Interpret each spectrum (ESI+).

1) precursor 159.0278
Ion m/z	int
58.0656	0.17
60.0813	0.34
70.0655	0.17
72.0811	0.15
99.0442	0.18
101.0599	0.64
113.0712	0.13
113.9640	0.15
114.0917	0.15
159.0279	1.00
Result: Ion formula probably C5H4N4NaO+. Another ion of the same compound would help confirm this. Much of the strong signal is not assigned to this ion. Retention time: 20 s.

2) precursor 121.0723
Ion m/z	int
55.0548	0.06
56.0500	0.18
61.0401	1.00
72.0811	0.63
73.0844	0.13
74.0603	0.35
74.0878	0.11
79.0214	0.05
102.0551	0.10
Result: Ion formula probably C2H9N4O2+. This scan alone may not settle the call. Much of the strong signal is not assigned to this ion. Retention time: 19 s.

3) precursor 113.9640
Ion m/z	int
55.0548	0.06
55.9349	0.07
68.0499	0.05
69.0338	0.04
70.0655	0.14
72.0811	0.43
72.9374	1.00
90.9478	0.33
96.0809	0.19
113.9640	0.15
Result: Probably not a sample metabolite as such: iron adduct ion, FeC2H4NO+. This scan alone may not settle the call. Retention time: 3 s.

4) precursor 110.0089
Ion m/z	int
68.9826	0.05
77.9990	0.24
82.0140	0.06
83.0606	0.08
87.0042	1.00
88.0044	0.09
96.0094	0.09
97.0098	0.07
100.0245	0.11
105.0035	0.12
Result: Probably not a sample metabolite as such: magnesium adduct ion, MgC3H4NO2+. Retention time: 7 s.

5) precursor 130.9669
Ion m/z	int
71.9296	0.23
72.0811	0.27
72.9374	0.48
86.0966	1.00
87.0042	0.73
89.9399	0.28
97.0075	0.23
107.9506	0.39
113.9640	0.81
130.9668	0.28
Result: Probably not a sample metabolite as such: iron adduct ion, FeC2H5NO2+. Retention time: 5 s.

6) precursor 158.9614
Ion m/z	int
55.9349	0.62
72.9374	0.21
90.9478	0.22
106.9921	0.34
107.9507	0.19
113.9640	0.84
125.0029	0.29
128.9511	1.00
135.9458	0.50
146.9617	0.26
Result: Reads as inorganic or metal-containing ion. Retention time: 3 s.

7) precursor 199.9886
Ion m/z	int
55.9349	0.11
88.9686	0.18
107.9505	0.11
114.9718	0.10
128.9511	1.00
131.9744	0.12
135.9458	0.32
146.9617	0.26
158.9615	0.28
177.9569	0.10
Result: Reads as inorganic or metal-containing ion. Retention time: 8 s.

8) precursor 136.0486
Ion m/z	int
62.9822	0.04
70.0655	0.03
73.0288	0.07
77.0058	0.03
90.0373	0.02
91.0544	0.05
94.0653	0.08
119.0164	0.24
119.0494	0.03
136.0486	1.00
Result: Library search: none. No formula scored well. By mass alone: 73.0288 C3H5O2+. Retention time: 16 s.

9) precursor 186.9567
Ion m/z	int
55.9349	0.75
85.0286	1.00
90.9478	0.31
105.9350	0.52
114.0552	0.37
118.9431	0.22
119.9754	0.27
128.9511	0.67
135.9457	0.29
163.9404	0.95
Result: Reads as inorganic or metal-containing ion. Retention time: 6 s.

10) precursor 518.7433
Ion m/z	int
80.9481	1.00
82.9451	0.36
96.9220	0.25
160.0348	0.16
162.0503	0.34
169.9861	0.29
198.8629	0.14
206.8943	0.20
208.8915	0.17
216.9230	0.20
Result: Reads as inorganic or metal-containing ion. Retention time: 16 s.

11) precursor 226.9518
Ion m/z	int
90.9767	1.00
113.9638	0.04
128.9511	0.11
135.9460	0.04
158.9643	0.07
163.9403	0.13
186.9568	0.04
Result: Reads as inorganic or metal-containing ion. Retention time: 8 s.

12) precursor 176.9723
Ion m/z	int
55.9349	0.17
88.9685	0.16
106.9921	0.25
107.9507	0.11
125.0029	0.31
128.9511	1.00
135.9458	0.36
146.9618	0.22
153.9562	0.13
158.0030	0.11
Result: Reads as inorganic or metal-containing ion. Retention time: 6 s.

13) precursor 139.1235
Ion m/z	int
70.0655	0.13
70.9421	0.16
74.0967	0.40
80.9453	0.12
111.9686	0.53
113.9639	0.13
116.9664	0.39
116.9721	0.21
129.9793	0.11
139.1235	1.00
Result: Ion formula probably C8H15N2+. The call may need more than this one scan. Much of the strong signal is not assigned to this ion. Retention time: 5 s.

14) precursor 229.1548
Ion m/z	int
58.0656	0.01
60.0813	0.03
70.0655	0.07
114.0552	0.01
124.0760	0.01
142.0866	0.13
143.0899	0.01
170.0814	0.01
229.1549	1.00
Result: Likely Tmap, CC(C(=O)N1CCCC1C(=O)[O-])[N+](C)(C)C (C11H21N2O3, [M]+). Likely class: Carboxylic acids and derivatives. Retention time: 23 s.
Candidates for C11H20N2O3 [M]+, with the chance of each: Tmap, CC(C(=O)N1CCCC1C(=O)[O-])[N+](C)(C)C 0.71; something else 0.29
Annotated peaks: 58.0656 C3H8N+ (loss of C8H13NO3); 60.0813 C3H10N+ protonated trimethylamine; 70.0655 C4H8N+ pyrrolinium (proline/pyrrolidine immonium); 114.0552 C5H8NO2+ (loss of C6H13NO); 124.0760 C7H10NO+ (loss of C4H11NO2); 142.0866 C7H12NO2+ (loss of C4H9NO); 170.0814 C8H12NO3+ (loss of C3H9N); 229.1549 precursor

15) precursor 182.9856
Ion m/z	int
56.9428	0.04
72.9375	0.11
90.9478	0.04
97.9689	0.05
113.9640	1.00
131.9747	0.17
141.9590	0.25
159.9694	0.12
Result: Reads as inorganic or metal-containing ion. Retention time: 4 s.

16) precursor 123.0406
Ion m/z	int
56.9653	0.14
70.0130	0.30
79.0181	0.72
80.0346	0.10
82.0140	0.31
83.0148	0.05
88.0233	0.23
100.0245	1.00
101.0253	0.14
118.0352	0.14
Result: Probably not a sample metabolite as such: magnesium adduct ion, MgC4H7N2O+. This scan alone may not settle the call. Retention time: 13 s.

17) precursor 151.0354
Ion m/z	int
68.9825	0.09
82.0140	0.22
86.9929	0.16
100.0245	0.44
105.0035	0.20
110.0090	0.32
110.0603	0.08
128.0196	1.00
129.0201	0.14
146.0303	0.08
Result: Probably not a sample metabolite as such: magnesium adduct ion, MgC5H7N2O2+. Retention time: 6 s.

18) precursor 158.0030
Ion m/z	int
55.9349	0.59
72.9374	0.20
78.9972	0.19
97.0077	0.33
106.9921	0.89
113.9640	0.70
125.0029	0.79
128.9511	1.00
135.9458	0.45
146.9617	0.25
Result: Reads as inorganic or metal-containing ion. This scan alone may not settle the call. Retention time: 8 s.

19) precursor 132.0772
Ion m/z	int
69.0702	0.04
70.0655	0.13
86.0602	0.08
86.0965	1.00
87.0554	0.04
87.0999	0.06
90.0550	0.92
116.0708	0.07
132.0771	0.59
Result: Likely Creatine, CN(CC(=O)O)C(=N)N (C4H9N3O2, [M+H]+). Retention time: 18 s.

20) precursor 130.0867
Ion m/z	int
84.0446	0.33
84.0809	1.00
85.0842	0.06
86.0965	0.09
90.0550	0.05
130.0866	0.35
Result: Tentatively Pipecolic acid, O=C(O)C1CCCCN1 (C6H11NO2, [M+H]+). Retention time: 19 s.
Candidates for C6H11NO2 [M+H]+, with the chance of each: Pipecolic acid, O=C(O)C1CCCCN1 0.69; something else 0.31
Annotated peaks: 84.0446 C4H6NO+ (loss of C2H6O); 84.0809 C5H10N+ (loss of CH2O2); 86.0965 C5H12N+ (loss of CO2); 90.0550 C3H8NO2+ (loss of C3H4); 130.0866 precursor

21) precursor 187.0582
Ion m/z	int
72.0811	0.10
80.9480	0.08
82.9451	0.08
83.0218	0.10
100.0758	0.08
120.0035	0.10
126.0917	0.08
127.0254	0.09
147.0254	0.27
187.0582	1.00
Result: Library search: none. No formula scored well. Retention time: 16 s.

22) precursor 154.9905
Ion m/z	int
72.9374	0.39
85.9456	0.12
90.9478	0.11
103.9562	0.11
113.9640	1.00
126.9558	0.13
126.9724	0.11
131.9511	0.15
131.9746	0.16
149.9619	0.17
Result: Reads as inorganic or metal-containing ion. Retention time: 6 s.

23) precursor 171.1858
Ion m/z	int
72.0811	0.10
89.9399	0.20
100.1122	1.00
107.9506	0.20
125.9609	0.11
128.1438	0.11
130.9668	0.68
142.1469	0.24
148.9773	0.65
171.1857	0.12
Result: C10H23N2+; most likely C10H22N2 as [M+H]+. No structure assigned. Much of the strong signal is not assigned to this ion. Retention time: 4 s.

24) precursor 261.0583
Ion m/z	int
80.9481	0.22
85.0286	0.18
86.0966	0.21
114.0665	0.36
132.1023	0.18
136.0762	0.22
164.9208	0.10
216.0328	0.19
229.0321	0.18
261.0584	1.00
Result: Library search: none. No formula scored well. Losses from the precursor: CH4O to 229.0321. By mass alone: 114.0665 C4H8N3O+, 85.0286 C4H5O2+. Retention time: 21 s.

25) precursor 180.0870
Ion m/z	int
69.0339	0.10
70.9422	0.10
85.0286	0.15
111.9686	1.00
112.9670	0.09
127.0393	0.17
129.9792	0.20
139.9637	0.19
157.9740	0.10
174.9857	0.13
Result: Ion formula probably C6H14NO5+. Much of the strong signal is not assigned to this ion. Retention time: 7 s.

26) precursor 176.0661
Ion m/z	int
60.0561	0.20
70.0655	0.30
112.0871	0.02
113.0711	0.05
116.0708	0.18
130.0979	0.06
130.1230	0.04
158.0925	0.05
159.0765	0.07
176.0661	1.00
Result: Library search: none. No formula scored well. By mass alone: 113.0711 C5H9N2O+. Retention time: 22 s.

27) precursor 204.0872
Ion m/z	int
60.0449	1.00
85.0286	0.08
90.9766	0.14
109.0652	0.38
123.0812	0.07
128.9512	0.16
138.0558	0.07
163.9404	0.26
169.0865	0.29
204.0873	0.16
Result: Composition C8H14NO5+; not identified further. This scan alone may not settle the call. Retention time: 11 s.
Annotated peaks: 60.0449 C2H6NO+ (loss of C6H8O4); 85.0286 C4H5O2+ (loss of C4H9NO3); 109.0652 C7H9O+ (loss of CH5NO4); 138.0558 C7H8NO2+ (loss of CH6O3); 204.0873 precursor

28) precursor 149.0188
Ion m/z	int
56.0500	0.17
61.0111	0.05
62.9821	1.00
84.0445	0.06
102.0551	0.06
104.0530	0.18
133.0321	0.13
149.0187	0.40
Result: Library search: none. No formula scored well. Retention time: 22 s.

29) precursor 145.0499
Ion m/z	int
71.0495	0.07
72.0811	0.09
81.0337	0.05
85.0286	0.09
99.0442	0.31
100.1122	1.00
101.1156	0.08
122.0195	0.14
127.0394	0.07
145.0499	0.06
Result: Composition C6H9O4+; not identified further. Much of the strong signal is not assigned to this ion. Retention time: 3 s.

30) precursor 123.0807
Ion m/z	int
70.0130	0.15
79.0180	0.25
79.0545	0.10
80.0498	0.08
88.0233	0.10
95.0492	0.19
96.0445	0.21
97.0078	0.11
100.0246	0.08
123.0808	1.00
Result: C8H11O+; most likely C8H10O as [M+H]+. No structure assigned. Retention time: 11 s.

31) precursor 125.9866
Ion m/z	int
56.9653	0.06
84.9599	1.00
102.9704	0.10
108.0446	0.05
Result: Probably not a sample metabolite as such: calcium adduct ion, CaC3H4NO2+. Retention time: 4 s.

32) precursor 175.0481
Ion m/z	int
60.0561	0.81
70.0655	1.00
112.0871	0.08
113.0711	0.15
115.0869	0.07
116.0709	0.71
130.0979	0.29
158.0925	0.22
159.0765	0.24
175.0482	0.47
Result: Composition C7H8N2NaO2+; not identified further. Another ion of the same compound would help confirm this. Retention time: 24 s.

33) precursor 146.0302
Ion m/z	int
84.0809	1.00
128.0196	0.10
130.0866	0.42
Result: Probably not a sample metabolite as such: magnesium adduct ion, MgC3H8NO4+. Retention time: 12 s.

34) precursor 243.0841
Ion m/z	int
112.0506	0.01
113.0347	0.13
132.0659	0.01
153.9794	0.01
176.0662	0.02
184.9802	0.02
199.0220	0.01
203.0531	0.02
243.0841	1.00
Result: Ion formula probably C9H16NaO6+. Another ion of the same compound would help confirm this. Retention time: 20 s.

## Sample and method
Sample origin: Homo sapiens
Acquired on: Q Exactive
Study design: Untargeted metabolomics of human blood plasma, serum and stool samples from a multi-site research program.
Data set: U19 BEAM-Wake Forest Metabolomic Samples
Keywords: Serum, Plasma, Fecal
